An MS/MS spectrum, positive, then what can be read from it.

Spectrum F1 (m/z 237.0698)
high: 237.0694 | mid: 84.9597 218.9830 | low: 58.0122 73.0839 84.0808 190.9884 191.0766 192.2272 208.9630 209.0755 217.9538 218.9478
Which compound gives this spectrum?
Neutral losses: CO to 209.0755. By mass alone: 84.0808 C5H10N+. Commonly read as 84.0808 (lysine or pipecolate immonium), though other structures fit. No confident formula. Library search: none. tR 0.6 min.

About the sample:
Study organism: Mammalia
Instrument: Q Exactive
This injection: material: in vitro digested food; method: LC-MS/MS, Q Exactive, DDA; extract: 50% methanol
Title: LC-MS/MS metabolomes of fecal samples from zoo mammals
